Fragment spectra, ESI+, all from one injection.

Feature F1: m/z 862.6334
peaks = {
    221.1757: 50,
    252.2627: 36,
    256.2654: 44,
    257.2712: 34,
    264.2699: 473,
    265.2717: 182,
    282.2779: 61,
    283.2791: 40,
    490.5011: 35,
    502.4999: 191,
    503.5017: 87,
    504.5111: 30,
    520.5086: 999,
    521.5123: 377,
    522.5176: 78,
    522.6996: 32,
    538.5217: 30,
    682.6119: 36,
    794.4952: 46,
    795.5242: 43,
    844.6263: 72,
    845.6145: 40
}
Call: A weak lead: Hex2Cer 34:1;O2, C46H87NO13, [M+H]+. A better scan would help confirm this. (p = 0.54). Retention 2557 s.
Assigned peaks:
- m/z 520.5086 C34H66NO2+
- m/z 502.4999 C34H64NO+
- m/z 282.2779 C18H36NO+
- m/z 264.2699 C18H34N+
- m/z 256.2654 C16H34NO+
- m/z 221.1757 C11H25O4+

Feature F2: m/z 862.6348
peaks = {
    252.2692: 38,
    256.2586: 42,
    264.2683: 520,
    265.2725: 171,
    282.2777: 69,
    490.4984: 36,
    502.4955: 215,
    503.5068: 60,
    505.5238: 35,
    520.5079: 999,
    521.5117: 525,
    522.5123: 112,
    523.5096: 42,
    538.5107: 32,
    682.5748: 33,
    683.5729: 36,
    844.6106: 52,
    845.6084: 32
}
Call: A weak lead: Hex2Cer 34:1;O2, C46H87NO13, [M+H]+. A better scan would help confirm this. (p = 0.56). Retention 2567 s.
Assigned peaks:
- m/z 844.6106 C46H86NO12+ (H2O lost)
- m/z 523.5096 C34H67O3+
- m/z 520.5079 C34H66NO2+
- m/z 502.4955 C34H64NO+
- m/z 282.2777 C18H36NO+
- m/z 264.2683 C18H34N+

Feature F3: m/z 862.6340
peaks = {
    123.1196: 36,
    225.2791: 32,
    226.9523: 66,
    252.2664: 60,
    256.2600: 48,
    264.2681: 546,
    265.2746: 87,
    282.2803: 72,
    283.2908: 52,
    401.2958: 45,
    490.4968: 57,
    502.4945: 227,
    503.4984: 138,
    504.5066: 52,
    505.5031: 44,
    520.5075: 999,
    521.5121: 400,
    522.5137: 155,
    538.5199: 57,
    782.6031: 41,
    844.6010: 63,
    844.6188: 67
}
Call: A weak lead: Hex2Cer 34:1;O2, C46H87NO13, [M+H]+. A better scan would help confirm this. (p = 0.55). Retention 2569 s.
Assigned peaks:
- m/z 844.6188 C46H86NO12+ (H2O lost)
- m/z 538.5199 C34H68NO3+
- m/z 520.5075 C34H66NO2+
- m/z 504.5066 C34H66NO+
- m/z 502.4945 C34H64NO+
- m/z 490.4968 C33H64NO+
- m/z 282.2803 C18H36NO+
- m/z 264.2681 C18H34N+
- m/z 256.2600 C16H34NO+
- m/z 252.2664 C17H34N+

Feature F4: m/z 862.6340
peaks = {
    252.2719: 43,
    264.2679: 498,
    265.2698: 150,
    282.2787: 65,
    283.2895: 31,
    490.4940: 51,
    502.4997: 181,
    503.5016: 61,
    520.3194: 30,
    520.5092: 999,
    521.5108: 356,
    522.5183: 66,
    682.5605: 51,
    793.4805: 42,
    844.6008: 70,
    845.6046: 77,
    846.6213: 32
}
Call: A weak lead: Hex2Cer 34:1;O2, C46H87NO13, [M+H]+. A better scan would help confirm this. (p = 0.55). Retention 2553 s.
Assigned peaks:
- m/z 845.6046 C46H85O13+ (NH3 lost)
- m/z 682.5605 C40H76NO7+
- m/z 522.5183 C34H68NO2+
- m/z 520.5092 C34H66NO2+
- m/z 502.4997 C34H64NO+
- m/z 490.4940 C33H64NO+
- m/z 282.2787 C18H36NO+
- m/z 264.2679 C18H34N+

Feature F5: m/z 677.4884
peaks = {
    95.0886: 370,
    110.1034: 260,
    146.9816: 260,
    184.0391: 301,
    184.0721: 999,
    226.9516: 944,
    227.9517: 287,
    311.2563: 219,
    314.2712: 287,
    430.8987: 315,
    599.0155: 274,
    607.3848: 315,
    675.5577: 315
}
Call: A weak lead: PE 30:2, C35H66NO8P, [M+NH4]+. Retention 2568 s.

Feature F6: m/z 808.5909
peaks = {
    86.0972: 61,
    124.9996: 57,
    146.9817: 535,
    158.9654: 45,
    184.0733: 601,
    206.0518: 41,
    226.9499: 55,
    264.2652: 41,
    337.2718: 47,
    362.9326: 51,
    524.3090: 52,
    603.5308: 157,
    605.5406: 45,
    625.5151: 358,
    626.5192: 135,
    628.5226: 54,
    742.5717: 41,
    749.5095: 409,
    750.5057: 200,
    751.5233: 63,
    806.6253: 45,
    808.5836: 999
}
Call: A weak lead: PC 38:5, C46H82NO8P, [M+H]+. A better scan would help confirm this. (p = 0.61). Retention 2570 s.
Assigned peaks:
- m/z 808.5836 C46H83NO8P+ precursor
- m/z 751.5233 C43H76O8P+ (C3H7N lost)
- m/z 750.5057 C42H73NO8P+ (C4H10 lost)
- m/z 749.5095 C43H74O8P+ (C3H9N lost)
- m/z 742.5717 C42H81NO7P+ (C4H2O lost)
- m/z 524.3090 C28H47NO6P+
- m/z 337.2718 C21H37O3+
- m/z 264.2652 C18H34N+
- m/z 124.9996 C2H6O4P+
- m/z 86.0972 C5H12N+

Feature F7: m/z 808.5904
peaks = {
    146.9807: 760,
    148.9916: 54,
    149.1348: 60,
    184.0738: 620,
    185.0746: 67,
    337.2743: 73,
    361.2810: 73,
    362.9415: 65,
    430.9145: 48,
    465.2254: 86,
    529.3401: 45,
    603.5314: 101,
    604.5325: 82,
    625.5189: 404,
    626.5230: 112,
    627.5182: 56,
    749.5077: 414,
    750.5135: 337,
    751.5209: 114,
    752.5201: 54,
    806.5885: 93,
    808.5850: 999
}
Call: Best ion formula, uncertain: C46H83NO8P+. A better scan would help confirm this. (p = 0.74). Retention 2551 s.
Assigned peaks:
- m/z 808.5850 C46H83NO8P+ precursor
- m/z 751.5209 C43H76O8P+ (C3H7N lost)
- m/z 749.5077 C43H74O8P+ (C3H9N lost)
- m/z 337.2743 C21H37O3+

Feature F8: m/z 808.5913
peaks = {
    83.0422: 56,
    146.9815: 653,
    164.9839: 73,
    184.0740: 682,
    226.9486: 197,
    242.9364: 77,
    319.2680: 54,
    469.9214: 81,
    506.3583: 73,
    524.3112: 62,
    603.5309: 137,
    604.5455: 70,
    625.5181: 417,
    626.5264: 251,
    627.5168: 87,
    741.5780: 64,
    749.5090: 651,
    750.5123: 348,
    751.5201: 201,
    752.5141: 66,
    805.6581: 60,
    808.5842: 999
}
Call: A weak lead: PC 38:5, C46H82NO8P, [M+H]+. (p = 0.58). Retention 2555 s.
Assigned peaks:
- m/z 808.5842 C46H83NO8P+ precursor
- m/z 751.5201 C43H76O8P+ (C3H7N lost)
- m/z 750.5123 C42H73NO8P+ (C4H10 lost)
- m/z 749.5090 C43H74O8P+ (C3H9N lost)
- m/z 741.5780 C43H82O7P+ (C3HNO lost)
- m/z 524.3112 C28H47NO6P+
- m/z 506.3583 C26H53NO6P+

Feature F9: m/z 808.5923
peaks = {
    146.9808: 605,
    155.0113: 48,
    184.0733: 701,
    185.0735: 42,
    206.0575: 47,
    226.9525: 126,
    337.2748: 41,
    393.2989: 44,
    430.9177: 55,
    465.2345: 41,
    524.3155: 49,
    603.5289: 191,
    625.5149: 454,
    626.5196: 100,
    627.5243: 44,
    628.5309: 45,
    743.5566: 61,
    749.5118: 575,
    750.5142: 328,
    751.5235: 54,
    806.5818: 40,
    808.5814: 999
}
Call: A weak lead: PC 38:5, C46H82NO8P, [M+H]+. A better scan would help confirm this. (p = 0.51). Retention 2568 s.
Assigned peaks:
- m/z 808.5814 C46H83NO8P+ precursor
- m/z 751.5235 C43H76O8P+ (C3H7N lost)
- m/z 749.5118 C43H74O8P+ (C3H9N lost)
- m/z 743.5566 C42H80O8P+ (C4H3N lost)
- m/z 628.5309 C40H70NO4+
- m/z 393.2989 C24H41O4+
- m/z 337.2748 C21H37O3+

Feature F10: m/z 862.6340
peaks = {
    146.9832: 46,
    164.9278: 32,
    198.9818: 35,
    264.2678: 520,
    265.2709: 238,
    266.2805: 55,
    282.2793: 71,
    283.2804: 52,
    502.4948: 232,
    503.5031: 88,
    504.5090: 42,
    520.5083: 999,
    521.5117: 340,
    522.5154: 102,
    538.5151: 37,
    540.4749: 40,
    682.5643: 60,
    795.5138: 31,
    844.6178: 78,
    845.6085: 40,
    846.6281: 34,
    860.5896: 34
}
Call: A weak lead: Hex2Cer 34:1;O2, C46H87NO13, [M+H]+. A better scan would help confirm this. (p = 0.57). Retention 2552 s.
Assigned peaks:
- m/z 844.6178 C46H86NO12+ (H2O lost)
- m/z 682.5643 C40H76NO7+
- m/z 520.5083 C34H66NO2+
- m/z 502.4948 C34H64NO+
- m/z 282.2793 C18H36NO+
- m/z 266.2805 C18H36N+
- m/z 264.2678 C18H34N+

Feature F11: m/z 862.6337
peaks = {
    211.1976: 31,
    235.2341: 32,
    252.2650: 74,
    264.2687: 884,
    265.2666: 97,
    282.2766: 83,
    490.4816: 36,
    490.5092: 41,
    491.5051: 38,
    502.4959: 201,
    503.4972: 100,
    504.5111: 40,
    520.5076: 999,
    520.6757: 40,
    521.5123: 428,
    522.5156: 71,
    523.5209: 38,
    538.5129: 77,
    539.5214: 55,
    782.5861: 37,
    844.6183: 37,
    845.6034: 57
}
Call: A weak lead: Hex2Cer 34:1;O2, C46H87NO13, [M+H]+. A better scan would help confirm this. (p = 0.57). Retention 2566 s.
Assigned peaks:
- m/z 845.6034 C46H85O13+ (NH3 lost)
- m/z 538.5129 C34H68NO3+
- m/z 520.5076 C34H66NO2+
- m/z 502.4959 C34H64NO+
- m/z 282.2766 C18H36NO+
- m/z 264.2687 C18H34N+
- m/z 252.2650 C17H34N+

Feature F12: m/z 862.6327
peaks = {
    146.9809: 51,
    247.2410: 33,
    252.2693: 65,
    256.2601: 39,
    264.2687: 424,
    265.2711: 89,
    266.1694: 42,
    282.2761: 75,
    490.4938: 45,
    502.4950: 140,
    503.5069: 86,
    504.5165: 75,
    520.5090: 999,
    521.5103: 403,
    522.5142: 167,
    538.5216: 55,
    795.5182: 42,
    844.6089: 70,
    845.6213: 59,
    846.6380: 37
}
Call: A weak lead: Hex2Cer 34:1;O2, C46H87NO13, [M+H]+. A better scan would help confirm this. (p = 0.56). Retention 2559 s.
Assigned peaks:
- m/z 844.6089 C46H86NO12+ (H2O lost)
- m/z 538.5216 C34H68NO3+
- m/z 520.5090 C34H66NO2+
- m/z 504.5165 C34H66NO+
- m/z 502.4950 C34H64NO+
- m/z 490.4938 C33H64NO+
- m/z 282.2761 C18H36NO+
- m/z 264.2687 C18H34N+
- m/z 252.2693 C17H34N+

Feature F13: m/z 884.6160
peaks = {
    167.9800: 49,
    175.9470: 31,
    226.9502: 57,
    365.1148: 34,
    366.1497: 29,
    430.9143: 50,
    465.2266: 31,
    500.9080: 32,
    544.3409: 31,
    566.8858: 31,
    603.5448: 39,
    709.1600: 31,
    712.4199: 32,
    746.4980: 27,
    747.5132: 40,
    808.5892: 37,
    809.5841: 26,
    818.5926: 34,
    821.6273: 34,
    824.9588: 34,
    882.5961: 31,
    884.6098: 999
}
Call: A weak lead: Hex2Cer 34:1;O2, C46H87NO13, [M+Na]+. Another ion of the same compound would help confirm this. (p = 0.57). Retention 2562 s.
Assigned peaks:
- m/z 884.6098 C46H87NNaO13+ precursor
- m/z 747.5132 C38H76NaO12+
- m/z 712.4199 C35H63NNaO12+
- m/z 603.5448 C43H71O+

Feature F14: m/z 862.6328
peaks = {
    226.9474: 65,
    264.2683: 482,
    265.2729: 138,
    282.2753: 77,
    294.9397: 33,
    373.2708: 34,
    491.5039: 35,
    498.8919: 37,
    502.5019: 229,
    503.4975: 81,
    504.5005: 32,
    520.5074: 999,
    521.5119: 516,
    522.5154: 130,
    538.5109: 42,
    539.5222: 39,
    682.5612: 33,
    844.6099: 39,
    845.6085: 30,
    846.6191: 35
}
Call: A weak lead: Hex2Cer 34:1;O2, C46H87NO13, [M+H]+. A better scan would help confirm this. (p = 0.54). Retention 2556 s.
Assigned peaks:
- m/z 520.5074 C34H66NO2+
- m/z 502.5019 C34H64NO+
- m/z 282.2753 C18H36NO+
- m/z 264.2683 C18H34N+

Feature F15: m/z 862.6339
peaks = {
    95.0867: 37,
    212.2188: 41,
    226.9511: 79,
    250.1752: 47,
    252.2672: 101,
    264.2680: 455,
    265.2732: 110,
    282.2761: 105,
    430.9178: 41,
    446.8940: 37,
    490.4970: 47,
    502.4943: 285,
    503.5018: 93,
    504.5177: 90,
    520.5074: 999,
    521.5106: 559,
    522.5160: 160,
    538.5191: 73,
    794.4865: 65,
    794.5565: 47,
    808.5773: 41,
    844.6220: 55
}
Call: A weak lead: Hex2Cer 34:1;O2, C46H87NO13, [M+H]+. A better scan would help confirm this. (p = 0.54). Retention 2554 s.
Assigned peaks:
- m/z 808.5773 C42H82NO13+ (C4H6 lost)
- m/z 794.5565 C41H80NO13+ (C5H8 lost)
- m/z 538.5191 C34H68NO3+
- m/z 520.5074 C34H66NO2+
- m/z 504.5177 C34H66NO+
- m/z 502.4943 C34H64NO+
- m/z 490.4970 C33H64NO+
- m/z 282.2761 C18H36NO+
- m/z 264.2680 C18H34N+
- m/z 252.2672 C17H34N+

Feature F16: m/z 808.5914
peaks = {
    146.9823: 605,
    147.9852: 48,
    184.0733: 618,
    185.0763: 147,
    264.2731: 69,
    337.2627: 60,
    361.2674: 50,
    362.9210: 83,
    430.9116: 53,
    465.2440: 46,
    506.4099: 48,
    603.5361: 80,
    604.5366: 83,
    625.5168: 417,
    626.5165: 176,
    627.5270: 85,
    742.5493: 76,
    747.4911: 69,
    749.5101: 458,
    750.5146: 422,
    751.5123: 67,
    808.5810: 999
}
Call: Likely the lipid PC 38:5 (C46H82NO8P, [M+H]+). A better scan would help confirm this. (p = 0.73). Retention 2561 s.
Assigned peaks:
- m/z 808.5810 C46H83NO8P+ precursor
- m/z 749.5101 C43H74O8P+ (C3H9N lost)
- m/z 742.5493 C45H77NO5P+ (CH6O3 lost)
- m/z 603.5361 C39H71O4+
- m/z 146.9823 C4H4O4P+

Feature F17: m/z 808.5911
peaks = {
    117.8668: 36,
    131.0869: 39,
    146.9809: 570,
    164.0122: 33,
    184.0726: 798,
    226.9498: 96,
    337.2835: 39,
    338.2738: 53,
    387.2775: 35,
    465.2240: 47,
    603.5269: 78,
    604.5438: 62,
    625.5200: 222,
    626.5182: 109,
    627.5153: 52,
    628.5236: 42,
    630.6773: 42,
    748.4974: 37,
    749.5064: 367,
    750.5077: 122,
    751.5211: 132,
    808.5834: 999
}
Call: Likely the lipid PC 38:5 (C46H82NO8P, [M+H]+). A better scan would help confirm this. (p = 0.71). Retention 2565 s.
Assigned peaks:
- m/z 808.5834 C46H83NO8P+ precursor
- m/z 751.5211 C43H76O8P+ (C3H7N lost)
- m/z 749.5064 C43H74O8P+ (C3H9N lost)
- m/z 337.2835 C18H42O3P+
- m/z 184.0726 C5H15NO4P+
- m/z 131.0869 C10H11+

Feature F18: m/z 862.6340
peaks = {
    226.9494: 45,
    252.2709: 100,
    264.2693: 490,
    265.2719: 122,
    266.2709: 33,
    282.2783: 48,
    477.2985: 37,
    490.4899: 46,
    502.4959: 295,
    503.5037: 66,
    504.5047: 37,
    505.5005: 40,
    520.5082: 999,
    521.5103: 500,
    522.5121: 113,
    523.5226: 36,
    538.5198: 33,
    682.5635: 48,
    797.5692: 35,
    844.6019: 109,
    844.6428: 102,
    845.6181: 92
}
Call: A weak lead: Hex2Cer 34:1;O2, C46H87NO13, [M+H]+. A better scan would help confirm this. (p = 0.57). Retention 2560 s.
Assigned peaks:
- m/z 844.6019 C46H86NO12+ (H2O lost)
- m/z 682.5635 C40H76NO7+
- m/z 520.5082 C34H66NO2+
- m/z 502.4959 C34H64NO+
- m/z 282.2783 C18H36NO+
- m/z 264.2693 C18H34N+

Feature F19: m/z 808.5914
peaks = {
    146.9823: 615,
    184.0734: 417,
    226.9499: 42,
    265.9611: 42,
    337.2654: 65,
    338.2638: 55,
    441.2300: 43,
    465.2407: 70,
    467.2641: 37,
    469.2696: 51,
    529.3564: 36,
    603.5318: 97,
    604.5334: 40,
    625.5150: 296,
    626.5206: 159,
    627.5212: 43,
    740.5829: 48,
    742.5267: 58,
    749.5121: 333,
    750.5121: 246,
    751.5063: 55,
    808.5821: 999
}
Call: Likely the lipid PC 38:5 (C46H82NO8P, [M+H]+). (p = 0.74). Retention 2560 s.
Assigned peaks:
- m/z 808.5821 C46H83NO8P+ precursor
- m/z 750.5121 C42H73NO8P+ (C4H10 lost)
- m/z 749.5121 C43H74O8P+ (C3H9N lost)
- m/z 603.5318 C39H71O4+
- m/z 469.2696 C25H42O6P+
- m/z 465.2407 C25H38O6P+
- m/z 338.2638 C20H36NO3+
- m/z 146.9823 C4H4O4P+

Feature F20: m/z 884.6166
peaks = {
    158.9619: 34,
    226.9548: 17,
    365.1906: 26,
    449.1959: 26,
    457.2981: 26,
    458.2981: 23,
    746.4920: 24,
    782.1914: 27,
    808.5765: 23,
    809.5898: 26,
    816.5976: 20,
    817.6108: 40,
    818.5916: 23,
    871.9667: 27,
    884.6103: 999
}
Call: Ion formula C46H87NNaO13+; adduct and structure open. Likely class: Sphingolipids. Another ion of the same compound would help confirm this. (p = 0.94). Retention 2564 s.
Assigned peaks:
- m/z 884.6103 C46H87NNaO13+ precursor
- m/z 809.5898 C43H85O13+ (C3H2NNa lost)
- m/z 746.4920 C37H73NNaO12+

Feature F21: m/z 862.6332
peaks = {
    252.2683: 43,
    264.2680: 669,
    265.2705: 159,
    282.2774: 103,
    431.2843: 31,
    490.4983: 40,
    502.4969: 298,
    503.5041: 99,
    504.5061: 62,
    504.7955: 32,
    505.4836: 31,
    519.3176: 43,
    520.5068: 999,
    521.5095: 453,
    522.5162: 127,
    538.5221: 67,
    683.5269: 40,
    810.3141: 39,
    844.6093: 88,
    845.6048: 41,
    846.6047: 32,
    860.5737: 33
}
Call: A weak lead: Hex2Cer 34:1;O2, C46H87NO13, [M+H]+. A better scan would help confirm this. (p = 0.58). Retention 2564 s.
Assigned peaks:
- m/z 845.6048 C46H85O13+ (NH3 lost)
- m/z 844.6093 C46H86NO12+ (H2O lost)
- m/z 538.5221 C34H68NO3+
- m/z 520.5068 C34H66NO2+
- m/z 519.3176 C26H47O10+
- m/z 504.5061 C34H66NO+
- m/z 502.4969 C34H64NO+
- m/z 490.4983 C33H64NO+
- m/z 282.2774 C18H36NO+
- m/z 264.2680 C18H34N+
- m/z 252.2683 C17H34N+

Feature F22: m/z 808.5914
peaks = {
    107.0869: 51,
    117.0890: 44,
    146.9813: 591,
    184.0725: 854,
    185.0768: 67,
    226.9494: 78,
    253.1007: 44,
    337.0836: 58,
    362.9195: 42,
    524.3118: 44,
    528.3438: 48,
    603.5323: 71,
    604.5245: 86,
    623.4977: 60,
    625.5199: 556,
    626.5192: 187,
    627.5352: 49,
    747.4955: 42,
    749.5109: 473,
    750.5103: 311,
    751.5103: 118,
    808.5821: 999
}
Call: Likely the lipid PC 38:5 (C46H82NO8P, [M+H]+). A better scan would help confirm this. (p = 0.72). Retention 2563 s.
Assigned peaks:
- m/z 808.5821 C46H83NO8P+ precursor
- m/z 750.5103 C42H73NO8P+ (C4H10 lost)
- m/z 749.5109 C43H74O8P+ (C3H9N lost)
- m/z 627.5352 C41H71O4+
- m/z 603.5323 C39H71O4+
- m/z 528.3438 C28H51NO6P+
- m/z 524.3118 C28H47NO6P+
- m/z 184.0725 C5H15NO4P+
- m/z 117.0890 C6H13O2+
- m/z 107.0869 C8H11+

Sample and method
Sample origin: Homo sapiens
Instrument: maXis
This injection: clinical group: cystic fibrosis; method: maXis instrument, HPLC; material: sputum
Data set: CF sputum HPLC CF v non-CF maxis
MassIVE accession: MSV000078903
